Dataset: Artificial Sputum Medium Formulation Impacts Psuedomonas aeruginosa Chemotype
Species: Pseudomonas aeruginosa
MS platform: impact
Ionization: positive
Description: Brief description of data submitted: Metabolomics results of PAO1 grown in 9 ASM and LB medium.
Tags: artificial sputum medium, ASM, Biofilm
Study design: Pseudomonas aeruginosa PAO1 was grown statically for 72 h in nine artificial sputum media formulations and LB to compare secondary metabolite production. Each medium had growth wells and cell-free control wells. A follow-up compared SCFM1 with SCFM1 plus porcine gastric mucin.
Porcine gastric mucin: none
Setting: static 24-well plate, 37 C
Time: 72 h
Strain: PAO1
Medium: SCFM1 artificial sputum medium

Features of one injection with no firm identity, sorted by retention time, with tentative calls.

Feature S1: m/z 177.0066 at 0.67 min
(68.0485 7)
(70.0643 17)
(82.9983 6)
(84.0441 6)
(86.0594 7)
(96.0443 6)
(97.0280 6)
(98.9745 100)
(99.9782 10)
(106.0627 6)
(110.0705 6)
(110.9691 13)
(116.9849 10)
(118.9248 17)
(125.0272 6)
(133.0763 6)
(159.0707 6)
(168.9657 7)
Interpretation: Neutral losses: C2H4O2 to 116.9849. By mass alone: 97.0280 C5H5O2+, 96.0443 C5H6NO+, 84.0441 C4H6NO+, 68.0485 C4H6N+.

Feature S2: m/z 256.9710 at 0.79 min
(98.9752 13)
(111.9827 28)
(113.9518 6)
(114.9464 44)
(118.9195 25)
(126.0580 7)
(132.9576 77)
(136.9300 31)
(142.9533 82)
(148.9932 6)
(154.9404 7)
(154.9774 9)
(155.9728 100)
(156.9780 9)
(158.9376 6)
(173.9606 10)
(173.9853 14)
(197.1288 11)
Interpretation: Reads as inorganic or metal-containing ion. Confidence 0.80.

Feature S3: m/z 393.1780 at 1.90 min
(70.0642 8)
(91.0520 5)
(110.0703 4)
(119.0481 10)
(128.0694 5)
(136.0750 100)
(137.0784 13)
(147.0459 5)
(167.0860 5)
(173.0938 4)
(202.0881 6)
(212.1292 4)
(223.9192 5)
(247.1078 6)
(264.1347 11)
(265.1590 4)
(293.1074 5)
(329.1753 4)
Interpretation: Best ion formula, uncertain: C21H26N2NaO4+. Confidence 0.52.
Peaks: m/z 70.0642 C4H8N+ | m/z 119.0481 C8H7O+ | m/z 128.0694 C6H10NO2+ | m/z 136.0750 C8H10NO+ | m/z 173.0938 C10H14NaO+ | m/z 264.1347 C16H19NNaO+

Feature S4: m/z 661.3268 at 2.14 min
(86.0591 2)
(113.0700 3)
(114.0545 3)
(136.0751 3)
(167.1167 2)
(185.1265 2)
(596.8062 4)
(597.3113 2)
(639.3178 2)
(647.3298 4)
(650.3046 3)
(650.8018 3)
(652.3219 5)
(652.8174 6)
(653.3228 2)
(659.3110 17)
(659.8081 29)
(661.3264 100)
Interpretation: By mass alone: 136.0751 C8H10NO+, 114.0545 C5H8NO2+, 113.0700 C5H9N2O+, 86.0591 C4H8NO+.

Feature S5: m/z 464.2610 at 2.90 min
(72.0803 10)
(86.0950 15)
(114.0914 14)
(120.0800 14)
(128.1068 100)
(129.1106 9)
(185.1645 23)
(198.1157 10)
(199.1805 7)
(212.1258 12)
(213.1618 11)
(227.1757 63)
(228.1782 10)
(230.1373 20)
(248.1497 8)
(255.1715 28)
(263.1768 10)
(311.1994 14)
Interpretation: By mass alone: 128.1068 C7H14NO+, 120.0800 C8H10N+, 114.0914 C6H12NO+, 72.0803 C4H10N+.

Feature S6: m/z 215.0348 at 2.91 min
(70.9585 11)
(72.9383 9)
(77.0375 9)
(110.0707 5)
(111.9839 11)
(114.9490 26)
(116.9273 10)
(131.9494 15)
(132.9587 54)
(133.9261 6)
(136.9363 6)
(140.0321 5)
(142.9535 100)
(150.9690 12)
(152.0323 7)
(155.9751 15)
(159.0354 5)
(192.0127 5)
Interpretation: Reads as inorganic or metal-containing ion. Confidence 0.65.

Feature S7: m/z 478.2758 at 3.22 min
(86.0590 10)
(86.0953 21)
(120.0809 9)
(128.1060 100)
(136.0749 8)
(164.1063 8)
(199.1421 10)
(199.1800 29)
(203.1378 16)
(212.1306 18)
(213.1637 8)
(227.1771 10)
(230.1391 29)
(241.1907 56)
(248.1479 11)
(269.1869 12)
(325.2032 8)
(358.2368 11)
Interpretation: Ion C21H40N3O9+, likely [M+H]+ of C21H39N3O9; structure open. Confidence 0.85.
Peaks: m/z 86.0590 C4H8NO+ | m/z 86.0953 C5H12N+ | m/z 120.0809 C8H10N+ | m/z 128.1060 C7H14NO+ | m/z 136.0749 C8H10NO+ | m/z 164.1063 C10H14NO+ | m/z 199.1421 C10H19N2O2+ | m/z 199.1800 C11H23N2O+ | m/z 203.1378 C9H19N2O3+ | m/z 212.1306 C14H16N2+• | m/z 213.1637 C16H21+ | m/z 227.1771 C17H23+ | m/z 230.1391 C14H18N2O+• | m/z 241.1907 C13H25N2O2+ | m/z 248.1479 C11H22NO5+

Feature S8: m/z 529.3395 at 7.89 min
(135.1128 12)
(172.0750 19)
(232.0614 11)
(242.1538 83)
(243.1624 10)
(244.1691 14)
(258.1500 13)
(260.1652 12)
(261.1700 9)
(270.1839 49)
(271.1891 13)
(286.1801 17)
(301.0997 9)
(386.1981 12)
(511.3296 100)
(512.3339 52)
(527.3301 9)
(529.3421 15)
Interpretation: Neutral losses: H2O to 511.3296.

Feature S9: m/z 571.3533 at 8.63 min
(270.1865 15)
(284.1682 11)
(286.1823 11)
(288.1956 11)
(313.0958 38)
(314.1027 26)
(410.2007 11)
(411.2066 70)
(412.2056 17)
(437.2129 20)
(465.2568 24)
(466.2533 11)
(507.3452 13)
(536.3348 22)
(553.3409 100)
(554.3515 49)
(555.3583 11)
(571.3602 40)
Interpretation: Neutral losses: H2O to 553.3409.

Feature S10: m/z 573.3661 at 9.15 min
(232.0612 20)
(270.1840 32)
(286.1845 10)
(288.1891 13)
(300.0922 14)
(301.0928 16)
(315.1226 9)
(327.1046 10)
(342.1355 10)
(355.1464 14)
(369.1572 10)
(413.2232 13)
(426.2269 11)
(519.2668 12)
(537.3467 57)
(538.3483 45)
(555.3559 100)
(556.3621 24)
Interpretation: Neutral losses: H2O to 555.3559, 2 H2O to 537.3467.

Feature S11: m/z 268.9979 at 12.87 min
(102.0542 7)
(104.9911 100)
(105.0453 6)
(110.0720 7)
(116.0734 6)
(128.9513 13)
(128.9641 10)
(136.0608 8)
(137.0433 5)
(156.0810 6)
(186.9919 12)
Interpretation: Probably not a sample metabolite as such: salt cluster ion, C6H9O6Na4+. Confidence 0.97.
